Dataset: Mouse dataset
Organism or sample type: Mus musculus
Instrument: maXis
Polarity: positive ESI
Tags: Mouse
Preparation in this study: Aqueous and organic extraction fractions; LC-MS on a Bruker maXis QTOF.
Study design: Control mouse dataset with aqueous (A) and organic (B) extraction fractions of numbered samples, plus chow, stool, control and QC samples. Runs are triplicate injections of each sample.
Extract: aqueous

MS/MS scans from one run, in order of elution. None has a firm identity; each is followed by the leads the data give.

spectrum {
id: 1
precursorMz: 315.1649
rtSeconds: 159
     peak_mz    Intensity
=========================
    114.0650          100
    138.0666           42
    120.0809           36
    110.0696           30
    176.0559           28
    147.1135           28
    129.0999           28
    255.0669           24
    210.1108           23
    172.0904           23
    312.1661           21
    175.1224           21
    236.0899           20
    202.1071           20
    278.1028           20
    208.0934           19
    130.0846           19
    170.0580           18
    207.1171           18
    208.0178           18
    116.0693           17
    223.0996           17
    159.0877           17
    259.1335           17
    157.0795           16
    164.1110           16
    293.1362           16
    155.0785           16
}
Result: By mass alone: 120.0809 C8H10N+, 116.0693 C5H10NO2+, 114.0650 C4H8N3O+. Commonly read as 120.0809 (phenylalanine immonium), though other structures fit.

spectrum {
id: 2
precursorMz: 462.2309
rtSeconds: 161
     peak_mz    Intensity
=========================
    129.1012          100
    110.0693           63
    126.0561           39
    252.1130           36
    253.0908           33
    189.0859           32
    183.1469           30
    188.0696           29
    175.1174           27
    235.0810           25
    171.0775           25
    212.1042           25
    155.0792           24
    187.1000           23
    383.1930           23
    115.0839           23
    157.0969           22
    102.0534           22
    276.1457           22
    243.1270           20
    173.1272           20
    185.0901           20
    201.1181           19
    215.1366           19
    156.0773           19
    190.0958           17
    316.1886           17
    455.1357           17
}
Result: By mass alone: 102.0534 C4H8NO2+.

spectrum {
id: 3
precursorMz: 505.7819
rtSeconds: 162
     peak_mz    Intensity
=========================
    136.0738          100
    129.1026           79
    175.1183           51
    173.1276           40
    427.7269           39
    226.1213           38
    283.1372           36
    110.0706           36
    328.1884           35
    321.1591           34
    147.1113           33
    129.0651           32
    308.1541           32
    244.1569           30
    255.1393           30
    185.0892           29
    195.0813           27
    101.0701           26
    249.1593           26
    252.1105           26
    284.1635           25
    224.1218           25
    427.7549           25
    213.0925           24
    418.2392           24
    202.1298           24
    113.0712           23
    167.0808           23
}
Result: By mass alone: 147.1113 C6H15N2O2+, 113.0712 C5H9N2O+, 101.0701 C4H9N2O+.

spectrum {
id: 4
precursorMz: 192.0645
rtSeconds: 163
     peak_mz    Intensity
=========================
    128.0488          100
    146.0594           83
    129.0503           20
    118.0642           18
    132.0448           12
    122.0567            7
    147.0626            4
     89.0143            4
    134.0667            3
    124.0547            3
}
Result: [M+H]+ of C10H9NO3, probably (2-oxo-2,3-dihydro-1H-indol-3-yl)acetic acid, O=C(O)CC1C(O)=Nc2ccccc21. Class: Indoles and derivatives. Confidence 0.85.
Annotated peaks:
- m/z 118.0642 C8H8N+ loss of C2H2O3
- m/z 128.0488 C9H6N+ loss of CH2O2 + H2O
- m/z 132.0448 C8H6NO+ loss of C2H4O2
- m/z 146.0594 C9H8NO+ loss of CH2O2
Possible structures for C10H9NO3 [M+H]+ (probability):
- (2-oxo-2,3-dihydro-1H-indol-3-yl)acetic acid, O=C(O)CC1C(O)=Nc2ccccc21, p=0.85
- not listed, p=0.15

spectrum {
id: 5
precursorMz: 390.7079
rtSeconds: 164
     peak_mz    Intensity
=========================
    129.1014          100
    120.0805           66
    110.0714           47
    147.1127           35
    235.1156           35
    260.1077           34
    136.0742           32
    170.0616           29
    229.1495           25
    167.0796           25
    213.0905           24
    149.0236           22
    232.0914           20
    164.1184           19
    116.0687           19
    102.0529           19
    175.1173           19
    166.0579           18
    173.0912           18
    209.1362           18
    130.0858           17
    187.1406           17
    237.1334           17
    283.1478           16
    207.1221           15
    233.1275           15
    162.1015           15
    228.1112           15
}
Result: By mass alone: 120.0805 C8H10N+, 116.0687 C5H10NO2+. Commonly read as 120.0805 (phenylalanine immonium), though other structures fit.

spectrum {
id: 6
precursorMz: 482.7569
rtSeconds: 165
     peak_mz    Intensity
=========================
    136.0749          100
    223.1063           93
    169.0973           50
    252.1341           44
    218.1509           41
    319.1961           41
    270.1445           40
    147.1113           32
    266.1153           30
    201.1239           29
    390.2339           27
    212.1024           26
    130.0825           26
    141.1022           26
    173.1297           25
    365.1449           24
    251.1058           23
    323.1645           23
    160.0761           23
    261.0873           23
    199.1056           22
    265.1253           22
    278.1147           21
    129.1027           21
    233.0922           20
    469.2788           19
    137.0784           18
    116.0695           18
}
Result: By mass alone: 147.1113 C6H15N2O2+, 141.1022 C7H13N2O+, 116.0695 C5H10NO2+.

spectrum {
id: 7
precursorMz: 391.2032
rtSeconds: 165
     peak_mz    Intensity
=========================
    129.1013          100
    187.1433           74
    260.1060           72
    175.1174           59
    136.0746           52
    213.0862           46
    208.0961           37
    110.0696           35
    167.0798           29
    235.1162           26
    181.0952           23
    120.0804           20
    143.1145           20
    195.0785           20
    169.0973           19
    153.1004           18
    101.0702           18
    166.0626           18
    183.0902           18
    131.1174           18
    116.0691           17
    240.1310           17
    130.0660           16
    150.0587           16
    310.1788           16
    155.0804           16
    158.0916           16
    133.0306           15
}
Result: By mass alone: 120.0804 C8H10N+, 116.0691 C5H10NO2+, 101.0702 C4H9N2O+. Commonly read as 120.0804 (phenylalanine immonium), though other structures fit.

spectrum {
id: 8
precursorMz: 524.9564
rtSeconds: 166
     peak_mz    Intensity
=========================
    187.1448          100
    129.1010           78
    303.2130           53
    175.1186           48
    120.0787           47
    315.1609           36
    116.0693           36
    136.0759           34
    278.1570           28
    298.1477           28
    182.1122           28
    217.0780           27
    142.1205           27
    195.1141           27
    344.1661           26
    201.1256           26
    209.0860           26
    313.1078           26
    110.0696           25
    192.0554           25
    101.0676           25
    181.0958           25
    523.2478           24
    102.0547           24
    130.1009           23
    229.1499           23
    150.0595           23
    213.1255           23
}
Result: By mass alone: 136.0759 C8H10NO+, 116.0693 C5H10NO2+, 102.0547 C4H8NO2+. Commonly read as 136.0759 (tyrosine immonium), though other structures fit.

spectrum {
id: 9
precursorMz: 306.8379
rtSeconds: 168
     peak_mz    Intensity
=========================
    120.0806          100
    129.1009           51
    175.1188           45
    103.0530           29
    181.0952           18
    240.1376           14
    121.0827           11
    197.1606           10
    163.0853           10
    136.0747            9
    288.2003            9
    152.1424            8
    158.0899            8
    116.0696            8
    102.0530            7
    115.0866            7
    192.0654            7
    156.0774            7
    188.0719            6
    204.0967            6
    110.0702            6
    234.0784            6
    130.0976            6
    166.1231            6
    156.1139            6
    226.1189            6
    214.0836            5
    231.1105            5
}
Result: Unassigned.

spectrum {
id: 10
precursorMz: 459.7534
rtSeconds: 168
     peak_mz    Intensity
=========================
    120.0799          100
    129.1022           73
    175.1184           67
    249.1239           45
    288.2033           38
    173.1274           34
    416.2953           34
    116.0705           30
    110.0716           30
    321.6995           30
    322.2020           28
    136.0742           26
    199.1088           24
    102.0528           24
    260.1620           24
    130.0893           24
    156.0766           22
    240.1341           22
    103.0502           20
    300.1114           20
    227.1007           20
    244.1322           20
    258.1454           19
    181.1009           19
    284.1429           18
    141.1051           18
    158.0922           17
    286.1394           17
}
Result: By mass alone: 120.0799 C8H10N+, 116.0705 C5H10NO2+. Commonly read as 120.0799 (phenylalanine immonium), though other structures fit.

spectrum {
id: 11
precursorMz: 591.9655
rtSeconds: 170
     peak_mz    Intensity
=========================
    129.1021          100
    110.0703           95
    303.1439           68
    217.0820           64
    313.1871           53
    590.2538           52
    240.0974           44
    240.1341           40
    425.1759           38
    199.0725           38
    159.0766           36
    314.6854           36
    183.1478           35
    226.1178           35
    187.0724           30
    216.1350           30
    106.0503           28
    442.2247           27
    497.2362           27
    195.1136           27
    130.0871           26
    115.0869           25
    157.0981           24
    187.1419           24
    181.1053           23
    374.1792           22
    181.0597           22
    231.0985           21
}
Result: By mass alone: 115.0869 C5H11N2O+.

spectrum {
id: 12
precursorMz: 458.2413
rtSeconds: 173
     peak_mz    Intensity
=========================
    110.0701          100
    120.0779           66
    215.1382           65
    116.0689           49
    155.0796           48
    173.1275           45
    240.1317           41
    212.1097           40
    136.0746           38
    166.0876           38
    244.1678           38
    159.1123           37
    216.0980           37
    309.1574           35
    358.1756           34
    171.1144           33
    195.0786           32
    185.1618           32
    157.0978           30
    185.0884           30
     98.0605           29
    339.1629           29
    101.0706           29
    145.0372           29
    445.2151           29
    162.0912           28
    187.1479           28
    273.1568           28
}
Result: By mass alone: 116.0689 C5H10NO2+, 101.0706 C4H9N2O+, 98.0605 C5H8NO+.

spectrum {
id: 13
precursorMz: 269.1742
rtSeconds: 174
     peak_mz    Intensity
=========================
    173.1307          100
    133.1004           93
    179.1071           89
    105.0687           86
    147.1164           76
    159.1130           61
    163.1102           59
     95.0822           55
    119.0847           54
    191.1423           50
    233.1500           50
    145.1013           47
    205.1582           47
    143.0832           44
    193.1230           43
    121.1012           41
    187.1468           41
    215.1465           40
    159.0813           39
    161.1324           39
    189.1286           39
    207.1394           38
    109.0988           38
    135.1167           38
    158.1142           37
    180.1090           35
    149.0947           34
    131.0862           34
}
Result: Mass differences fit CH2O2 + H2O to 205.1582. Candidate ion formulas, none certain: C15H25O4+ (68% of fragment height). Assuming C15H25O4+: fragments: 205.1582 C14H21O+, 191.1423 C13H19O+, 187.1468 C14H19+, 179.1071 C11H15O2+, 173.1307 C13H17+, 163.1102 C11H15O+, 161.1324 C12H17+, 149.0947 C10H13O+, 147.1164 C11H15+, 145.1013 C11H13+, 135.1167 C10H15+, 133.1004 C10H13+, 121.1012 C9H13+, 119.0847 C9H11+, 105.0687 C8H9+. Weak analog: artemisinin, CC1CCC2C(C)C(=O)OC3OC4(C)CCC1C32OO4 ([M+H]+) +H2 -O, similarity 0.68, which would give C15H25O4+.

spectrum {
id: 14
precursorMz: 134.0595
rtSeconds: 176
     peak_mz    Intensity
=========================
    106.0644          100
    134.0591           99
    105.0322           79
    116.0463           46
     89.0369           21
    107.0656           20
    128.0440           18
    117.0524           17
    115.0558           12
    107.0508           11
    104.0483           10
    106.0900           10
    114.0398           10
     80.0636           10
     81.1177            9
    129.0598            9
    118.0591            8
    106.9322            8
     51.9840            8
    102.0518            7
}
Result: Ion C8H8NO+, likely [M+H]+ of C8H7NO; structure open. Class: Indoles and derivatives. A better scan would help confirm this. Confidence 0.93.
Annotated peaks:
- m/z 89.0369 C7H5+ loss of CH3NO
- m/z 104.0483 C7H6N+ loss of CH2O
- m/z 105.0322 C7H5O+ loss of CH3N
- m/z 106.0644 C7H8N+ loss of CO
- m/z 134.0591 C8H8NO+ (precursor)
Possible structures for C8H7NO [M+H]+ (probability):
- 2-Oxindole, O=C1Cc2ccccc2N1, p=0.16
- 3-hydroxyindole, Oc1c[nH]c2ccccc12, p=0.04
- not listed, p=0.80

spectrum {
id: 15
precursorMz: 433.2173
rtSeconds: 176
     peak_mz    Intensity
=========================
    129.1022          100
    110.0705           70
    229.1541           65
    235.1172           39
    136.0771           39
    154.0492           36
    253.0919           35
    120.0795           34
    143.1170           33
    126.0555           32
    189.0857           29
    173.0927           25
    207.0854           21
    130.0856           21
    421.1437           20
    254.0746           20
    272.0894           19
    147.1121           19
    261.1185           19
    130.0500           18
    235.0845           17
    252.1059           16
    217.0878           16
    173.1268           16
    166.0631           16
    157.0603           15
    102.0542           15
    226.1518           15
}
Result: By mass alone: 130.0500 C5H8NO3+, 126.0555 C6H8NO2+, 102.0542 C4H8NO2+.

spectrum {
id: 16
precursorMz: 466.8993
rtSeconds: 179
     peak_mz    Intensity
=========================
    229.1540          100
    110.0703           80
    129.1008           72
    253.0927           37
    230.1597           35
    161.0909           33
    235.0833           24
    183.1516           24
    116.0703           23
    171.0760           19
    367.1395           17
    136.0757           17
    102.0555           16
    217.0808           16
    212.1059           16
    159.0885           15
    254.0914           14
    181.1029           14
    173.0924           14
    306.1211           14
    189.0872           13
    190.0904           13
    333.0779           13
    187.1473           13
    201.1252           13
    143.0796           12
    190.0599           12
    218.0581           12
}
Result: By mass alone: 136.0757 C8H10NO+, 116.0703 C5H10NO2+, 102.0555 C4H8NO2+. Commonly read as 136.0757 (tyrosine immonium), though other structures fit.

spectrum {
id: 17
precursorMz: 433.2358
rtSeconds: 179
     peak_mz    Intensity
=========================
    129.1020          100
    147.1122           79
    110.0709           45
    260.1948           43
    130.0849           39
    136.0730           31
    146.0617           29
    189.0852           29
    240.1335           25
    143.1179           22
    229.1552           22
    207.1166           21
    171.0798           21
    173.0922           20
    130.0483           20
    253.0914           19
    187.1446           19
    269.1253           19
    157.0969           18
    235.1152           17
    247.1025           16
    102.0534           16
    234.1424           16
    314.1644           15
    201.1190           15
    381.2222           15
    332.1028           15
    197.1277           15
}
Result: By mass alone: 143.1179 C7H15N2O+, 102.0534 C4H8NO2+.

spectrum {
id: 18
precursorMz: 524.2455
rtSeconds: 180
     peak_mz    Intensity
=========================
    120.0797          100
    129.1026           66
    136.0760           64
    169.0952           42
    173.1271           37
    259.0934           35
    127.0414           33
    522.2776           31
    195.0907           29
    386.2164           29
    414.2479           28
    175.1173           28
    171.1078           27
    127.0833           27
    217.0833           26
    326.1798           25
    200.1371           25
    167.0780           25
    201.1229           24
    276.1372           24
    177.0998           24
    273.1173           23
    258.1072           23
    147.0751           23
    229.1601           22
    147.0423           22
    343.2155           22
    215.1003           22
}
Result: Mass differences fit C12H20O10 to 200.1371. By mass alone: 147.0751 C5H11N2O3+, 136.0760 C8H10NO+, 120.0797 C8H10N+. Commonly read as 136.0760 (tyrosine immonium), 120.0797 (phenylalanine immonium), though other structures fit.

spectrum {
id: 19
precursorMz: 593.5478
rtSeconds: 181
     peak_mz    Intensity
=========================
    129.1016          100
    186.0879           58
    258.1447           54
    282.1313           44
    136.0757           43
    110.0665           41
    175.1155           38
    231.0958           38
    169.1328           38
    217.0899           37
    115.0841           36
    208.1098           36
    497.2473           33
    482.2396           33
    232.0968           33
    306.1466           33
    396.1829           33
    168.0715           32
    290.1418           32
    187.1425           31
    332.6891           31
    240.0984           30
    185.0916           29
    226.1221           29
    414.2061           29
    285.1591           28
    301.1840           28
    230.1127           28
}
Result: By mass alone: 136.0757 C8H10NO+. Commonly read as 136.0757 (tyrosine immonium), though other structures fit.
